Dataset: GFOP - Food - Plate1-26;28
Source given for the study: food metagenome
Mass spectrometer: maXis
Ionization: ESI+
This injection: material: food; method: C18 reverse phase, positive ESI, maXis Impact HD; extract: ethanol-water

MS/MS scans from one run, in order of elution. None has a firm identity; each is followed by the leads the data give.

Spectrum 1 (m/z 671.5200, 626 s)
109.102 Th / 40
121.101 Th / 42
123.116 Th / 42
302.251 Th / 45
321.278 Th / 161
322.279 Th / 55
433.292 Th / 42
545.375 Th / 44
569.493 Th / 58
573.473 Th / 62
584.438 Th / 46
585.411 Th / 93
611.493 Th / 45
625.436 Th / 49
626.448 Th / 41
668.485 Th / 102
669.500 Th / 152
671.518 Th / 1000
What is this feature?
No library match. Formula: undetermined. Low-mass fragments fit 109.102 C8H13+.

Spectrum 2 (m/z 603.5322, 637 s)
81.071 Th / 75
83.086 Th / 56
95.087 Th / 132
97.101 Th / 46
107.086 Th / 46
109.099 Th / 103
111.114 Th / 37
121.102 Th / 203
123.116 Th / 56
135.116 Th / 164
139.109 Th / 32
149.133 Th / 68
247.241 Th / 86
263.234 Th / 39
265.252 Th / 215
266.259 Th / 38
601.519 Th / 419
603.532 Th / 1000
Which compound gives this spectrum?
The ion is C39H71O4+. Class: Glycerolipids.
Peak formulas, by exact mass: m/z 603.532 C39H71O4+ precursor; m/z 265.252 C18H33O+; m/z 247.241 C18H31+; m/z 149.133 C11H17+; m/z 135.116 C10H15+; m/z 123.116 C9H15+; m/z 121.102 C9H13+; m/z 107.086 C8H11+; m/z 97.101 C7H13+; m/z 95.087 C7H11+; m/z 83.086 C6H11+; m/z 81.071 C6H9+

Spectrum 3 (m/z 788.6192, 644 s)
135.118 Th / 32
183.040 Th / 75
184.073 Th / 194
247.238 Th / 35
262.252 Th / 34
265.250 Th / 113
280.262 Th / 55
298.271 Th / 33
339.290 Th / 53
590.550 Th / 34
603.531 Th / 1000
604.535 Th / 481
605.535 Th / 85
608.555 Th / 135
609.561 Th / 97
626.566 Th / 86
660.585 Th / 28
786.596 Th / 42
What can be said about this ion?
A weak lead: PC 36:1, C44H86NO8P, [M+H]+. This scan alone may not settle the call.
Peak formulas, by exact mass: m/z 626.566 C38H77NO3P+ loss of C6H10O5; m/z 609.561 C42H73O2+ loss of C2H14NO6P; m/z 603.531 C39H71O4+ loss of C5H16NO4P; m/z 339.290 C21H39O3+; m/z 280.262 C18H34NO+; m/z 265.250 C18H33O+; m/z 184.073 C5H15NO4P+; m/z 183.040 C5H12O5P+

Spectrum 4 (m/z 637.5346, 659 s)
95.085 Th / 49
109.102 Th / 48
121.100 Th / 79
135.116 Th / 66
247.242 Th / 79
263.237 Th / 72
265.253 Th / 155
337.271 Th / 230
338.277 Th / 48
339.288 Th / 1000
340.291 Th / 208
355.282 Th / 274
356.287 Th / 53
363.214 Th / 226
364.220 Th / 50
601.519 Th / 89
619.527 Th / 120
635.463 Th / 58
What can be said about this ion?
Tentative composition C39H73O6+.
Peak formulas, by exact mass: m/z 619.527 C39H71O5+ loss of H2O; m/z 601.519 C39H69O4+ loss of 2 H2O; m/z 355.282 C21H39O4+; m/z 339.288 C21H39O3+; m/z 337.271 C21H37O3+; m/z 265.253 C18H33O+; m/z 263.237 C18H31O+; m/z 247.242 C18H31+; m/z 135.116 C10H15+; m/z 121.100 C9H13+; m/z 109.102 C8H13+; m/z 95.085 C7H11+

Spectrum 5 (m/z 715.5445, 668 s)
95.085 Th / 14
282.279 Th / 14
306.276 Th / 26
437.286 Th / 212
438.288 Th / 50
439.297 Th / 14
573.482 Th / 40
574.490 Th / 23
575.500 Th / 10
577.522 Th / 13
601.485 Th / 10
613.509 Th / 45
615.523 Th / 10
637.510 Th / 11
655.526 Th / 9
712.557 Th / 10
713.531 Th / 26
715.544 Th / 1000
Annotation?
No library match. Ranked ion formulas (unconfirmed): C39H75N2O9+ (score 0.09, explains 86%).

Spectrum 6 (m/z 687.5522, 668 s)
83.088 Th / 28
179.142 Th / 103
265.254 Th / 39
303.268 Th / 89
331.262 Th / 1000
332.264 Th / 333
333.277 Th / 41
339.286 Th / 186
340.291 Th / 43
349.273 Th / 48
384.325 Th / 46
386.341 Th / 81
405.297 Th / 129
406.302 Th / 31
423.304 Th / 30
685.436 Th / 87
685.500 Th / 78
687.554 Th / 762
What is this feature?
Tentative composition C41H76NaO6+. This ion alone may not settle the call.

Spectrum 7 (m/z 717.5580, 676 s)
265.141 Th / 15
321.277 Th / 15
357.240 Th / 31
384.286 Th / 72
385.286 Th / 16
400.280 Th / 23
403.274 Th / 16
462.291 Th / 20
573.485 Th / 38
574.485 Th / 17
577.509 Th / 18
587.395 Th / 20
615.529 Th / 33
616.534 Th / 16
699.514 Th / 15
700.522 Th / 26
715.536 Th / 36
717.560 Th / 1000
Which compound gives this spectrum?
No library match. Formula: undetermined.

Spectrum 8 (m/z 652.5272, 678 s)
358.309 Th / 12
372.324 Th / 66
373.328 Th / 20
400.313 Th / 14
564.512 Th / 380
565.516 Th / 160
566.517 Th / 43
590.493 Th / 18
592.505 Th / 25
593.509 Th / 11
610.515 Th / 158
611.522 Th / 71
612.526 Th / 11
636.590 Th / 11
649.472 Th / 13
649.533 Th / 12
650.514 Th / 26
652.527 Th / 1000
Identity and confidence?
Likely inorganic or metal-containing ion.

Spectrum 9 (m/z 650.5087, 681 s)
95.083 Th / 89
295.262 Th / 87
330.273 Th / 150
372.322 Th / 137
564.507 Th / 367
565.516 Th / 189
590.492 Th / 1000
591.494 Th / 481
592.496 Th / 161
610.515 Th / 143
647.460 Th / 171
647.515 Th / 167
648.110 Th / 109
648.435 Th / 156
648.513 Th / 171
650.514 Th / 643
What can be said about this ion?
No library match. Formula: undetermined. Losses from the precursor: C2H4O2 to 590.492, C3H2O3 to 564.507.

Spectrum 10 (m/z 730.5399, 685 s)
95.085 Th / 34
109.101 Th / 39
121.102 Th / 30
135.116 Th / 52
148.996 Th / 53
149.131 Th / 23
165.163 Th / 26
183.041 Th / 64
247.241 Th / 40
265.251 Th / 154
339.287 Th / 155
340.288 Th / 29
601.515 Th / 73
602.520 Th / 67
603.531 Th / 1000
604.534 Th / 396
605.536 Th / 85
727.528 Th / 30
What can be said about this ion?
Tentative composition C41H78O8P+. The selected precursor is its M+1 isotope peak.

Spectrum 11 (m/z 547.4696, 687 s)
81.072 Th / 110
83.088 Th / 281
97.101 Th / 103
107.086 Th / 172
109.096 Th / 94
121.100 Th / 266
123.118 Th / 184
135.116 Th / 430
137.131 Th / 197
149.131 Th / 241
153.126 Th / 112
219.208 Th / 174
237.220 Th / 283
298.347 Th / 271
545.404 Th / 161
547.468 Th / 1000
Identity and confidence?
Tentative composition C35H63O4+. Class: Glycerolipids.
Peak formulas, by exact mass: m/z 547.468 C35H63O4+ precursor; m/z 237.220 C16H29O+; m/z 153.126 C10H17O+; m/z 149.131 C11H17+; m/z 137.131 C10H17+; m/z 135.116 C10H15+; m/z 123.118 C9H15+; m/z 121.100 C9H13+; m/z 107.086 C8H11+; m/z 97.101 C7H13+

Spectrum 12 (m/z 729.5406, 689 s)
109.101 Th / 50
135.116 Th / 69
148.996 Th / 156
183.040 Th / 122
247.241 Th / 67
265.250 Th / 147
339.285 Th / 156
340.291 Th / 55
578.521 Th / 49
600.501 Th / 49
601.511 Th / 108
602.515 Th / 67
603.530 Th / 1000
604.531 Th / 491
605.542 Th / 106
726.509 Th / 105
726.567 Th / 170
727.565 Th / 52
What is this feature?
Likely formula C41H77O8P ([M+H]+, ion C41H78O8P+). Class: Glycerophospholipids.
Peak formulas, by exact mass: m/z 265.250 C18H33O+; m/z 247.241 C18H31+; m/z 183.040 C5H12O5P+; m/z 135.116 C10H15+; m/z 109.101 C8H13+
Chance of each structure for C41H77O8P [M+H]+: CCCCCCCCC=CCCCCCCCC(=O)OCC(COP(=O)(O)OCC)OC(=O)CCCCCCCC=CCCCCCCCC 0.30; CCCCCCCCC=CCCCCCCCC(=O)OCC(COP(=O)(OC)OC)OC(=O)CCCCCCCC=CCCCCCCCC 0.07; CCCCCCCC=CCCCCCCCC(=O)OCC(COP(=O)(O)OCC)OC(=O)CCCCCCCC=CCCCCCCCCC 0.05; something else 0.58

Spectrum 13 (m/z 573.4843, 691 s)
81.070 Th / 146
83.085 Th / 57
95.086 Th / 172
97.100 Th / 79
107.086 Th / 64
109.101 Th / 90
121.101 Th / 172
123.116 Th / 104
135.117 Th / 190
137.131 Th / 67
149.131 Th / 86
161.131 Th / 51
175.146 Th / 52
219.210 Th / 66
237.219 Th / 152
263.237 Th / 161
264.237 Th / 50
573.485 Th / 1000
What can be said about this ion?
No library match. Ranked ion formulas (unconfirmed): C37H65O4+ (score 0.56, explains 89%). If C37H65O4+: fragments: 263.237 C18H31O+, 237.219 C16H29O+, 219.210 C16H27+, 161.131 C12H17+, 149.131 C11H17+, 137.131 C10H17+, 135.117 C10H15+, 123.116 C9H15+, 121.101 C9H13+, 109.101 C8H13+, 107.086 C8H11+, 97.100 C7H13+, 95.086 C7H11+, 83.085 C6H11+, 81.070 C6H9+.

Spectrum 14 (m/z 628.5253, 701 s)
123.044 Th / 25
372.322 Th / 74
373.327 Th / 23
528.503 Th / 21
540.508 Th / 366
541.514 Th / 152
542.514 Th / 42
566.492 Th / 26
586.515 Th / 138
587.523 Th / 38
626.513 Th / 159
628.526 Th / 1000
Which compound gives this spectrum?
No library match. Ranked ion formulas (unconfirmed): C40H70NO4+ (score 0.15, explains 95%). Losses from the precursor: C2H2O to 586.515.

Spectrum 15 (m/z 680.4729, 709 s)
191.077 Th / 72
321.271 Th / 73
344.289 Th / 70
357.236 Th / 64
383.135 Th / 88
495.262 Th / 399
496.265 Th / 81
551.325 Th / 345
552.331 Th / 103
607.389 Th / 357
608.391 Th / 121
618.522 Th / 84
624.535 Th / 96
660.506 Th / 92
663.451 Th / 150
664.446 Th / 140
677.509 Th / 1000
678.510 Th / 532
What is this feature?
Tentative composition C42H67NO4P+. This scan alone may not settle the call.

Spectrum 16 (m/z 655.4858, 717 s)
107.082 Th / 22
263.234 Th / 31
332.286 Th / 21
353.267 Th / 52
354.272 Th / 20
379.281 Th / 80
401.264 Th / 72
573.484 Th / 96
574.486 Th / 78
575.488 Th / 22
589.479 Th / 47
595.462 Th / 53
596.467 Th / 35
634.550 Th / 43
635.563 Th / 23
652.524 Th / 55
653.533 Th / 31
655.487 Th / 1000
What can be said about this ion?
Likely formula C39H68O6 ([M+Na]+, ion C39H68NaO6+). This scan alone may not settle the call.
Peak formulas, by exact mass: m/z 655.487 C39H68NaO6+ precursor; m/z 401.264 C23H38NaO4+; m/z 263.234 C16H32NaO+

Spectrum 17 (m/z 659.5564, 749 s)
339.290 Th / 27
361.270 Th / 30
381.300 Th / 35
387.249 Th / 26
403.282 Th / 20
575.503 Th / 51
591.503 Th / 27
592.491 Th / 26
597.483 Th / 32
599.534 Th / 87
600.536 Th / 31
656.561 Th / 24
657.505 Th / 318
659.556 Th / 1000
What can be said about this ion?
Tentative composition C40H76NaO5+. This ion alone may not settle the call.
